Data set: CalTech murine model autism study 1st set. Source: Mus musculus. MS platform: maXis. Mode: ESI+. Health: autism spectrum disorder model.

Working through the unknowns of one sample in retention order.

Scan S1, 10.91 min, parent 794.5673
146.981, 25
184.074, 60 (C5H15NO4P+)
185.076, 6
590.529, 6
611.500, 17
651.539, 5
735.491, 15 (C42H72O8P+)
736.508, 7
772.560, 7
790.562, 17
790.631, 6
791.558, 15
792.556, 11
794.570, 100 (precursor)
Assignment: Best ion formula, uncertain: C45H81NO8P+.

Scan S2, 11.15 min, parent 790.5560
164.006, 3
184.073, 100 (C5H15NO4P+)
185.074, 5
600.520, 3
603.529, 5 (C39H71O4+)
605.543, 5
651.539, 8
731.500, 3
786.613, 3
787.593, 3
787.657, 3
788.515, 15
788.614, 13
790.553, 17 (precursor)
Assignment: A weak lead: PC 34:2;O2, C42H80NO10P, [M+H]+. This scan alone may not settle the call.

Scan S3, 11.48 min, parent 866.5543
184.073, 86
385.276, 94
681.517, 10
683.486, 77
684.486, 49
685.486, 15
807.486, 61
808.429, 10
808.486, 24 (C42H74NaO11P+•)
810.607, 12
846.560, 11
863.639, 11
864.569, 16
866.548, 100 (precursor)
Assignment: Best ion formula, uncertain: C45H82NNaO11P+. Another ion of the same compound would help confirm this.

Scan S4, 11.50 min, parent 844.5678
86.096, 3
125.001, 3
146.980, 4
184.073, 100 (C5H15NO4P+)
385.271, 3
526.321, 4
783.463, 3
789.489, 4
824.578, 7
840.578, 7
841.549, 3
842.612, 5
843.059, 3
844.572, 51 (precursor)
Assignment: Likely formula C45H82NO11P ([M+H]+, ion C45H83NO11P+).

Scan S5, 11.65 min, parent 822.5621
124.998, 5
146.982, 4
184.072, 100 (C5H15NO4P+)
185.075, 5
761.461, 3
801.576, 3
804.548, 12 (C46H79NO8P+)
805.560, 5
806.567, 3
818.602, 4
819.578, 3
820.526, 4
820.588, 4
822.565, 13 (precursor)
Assignment: Lipid PC 38:6;O (C46H80NO9P, [M+H]+); chains and positions are not fixed. This scan alone may not settle the call.

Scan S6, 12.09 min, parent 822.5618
125.000, 6 (C2H6O4P+)
146.981, 2
184.073, 100 (C5H15NO4P+)
185.075, 13
186.076, 3
637.507, 2
807.575, 3
810.593, 3
811.628, 2
818.580, 3
818.615, 4
819.605, 6
820.551, 11
822.570, 32 (precursor)
Assignment: Probably PC 38:6;O, C46H80NO9P, as [M+H]+.

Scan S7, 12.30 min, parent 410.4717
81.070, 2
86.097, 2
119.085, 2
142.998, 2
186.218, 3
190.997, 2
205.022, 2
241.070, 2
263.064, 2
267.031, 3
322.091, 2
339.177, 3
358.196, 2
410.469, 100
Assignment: Fragments with one fitting formula: 142.998 C5H3O5+, 119.085 C9H11+, 86.097 C5H12N+, 81.070 C6H9+. Possible markers: 86.097 (leucine or isoleucine immonium).

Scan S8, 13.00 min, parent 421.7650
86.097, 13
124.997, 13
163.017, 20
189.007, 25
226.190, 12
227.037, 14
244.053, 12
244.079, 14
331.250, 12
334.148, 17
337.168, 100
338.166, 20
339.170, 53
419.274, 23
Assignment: Fragments with one fitting formula: 86.097 C5H12N+.

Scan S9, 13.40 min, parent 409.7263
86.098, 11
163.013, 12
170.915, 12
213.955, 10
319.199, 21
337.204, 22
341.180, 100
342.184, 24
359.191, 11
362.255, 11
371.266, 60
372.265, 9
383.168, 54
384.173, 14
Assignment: No annotation.

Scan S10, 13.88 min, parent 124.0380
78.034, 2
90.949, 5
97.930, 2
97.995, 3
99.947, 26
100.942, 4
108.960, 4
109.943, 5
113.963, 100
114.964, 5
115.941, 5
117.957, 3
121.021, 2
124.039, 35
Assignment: Likely inorganic or metal-containing ion.

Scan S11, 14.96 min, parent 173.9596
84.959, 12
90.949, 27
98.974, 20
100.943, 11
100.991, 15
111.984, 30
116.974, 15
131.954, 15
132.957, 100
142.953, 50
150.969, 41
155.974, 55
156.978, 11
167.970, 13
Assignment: Likely inorganic or metal-containing ion.

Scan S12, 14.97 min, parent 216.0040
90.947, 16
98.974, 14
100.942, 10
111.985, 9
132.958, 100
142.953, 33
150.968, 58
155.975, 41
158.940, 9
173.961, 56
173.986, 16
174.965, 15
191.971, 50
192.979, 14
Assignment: Likely inorganic or metal-containing ion.

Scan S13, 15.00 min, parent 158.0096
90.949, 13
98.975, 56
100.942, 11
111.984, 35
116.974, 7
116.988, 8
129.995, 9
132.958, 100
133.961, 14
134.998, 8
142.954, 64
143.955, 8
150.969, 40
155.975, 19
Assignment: Likely inorganic or metal-containing ion.
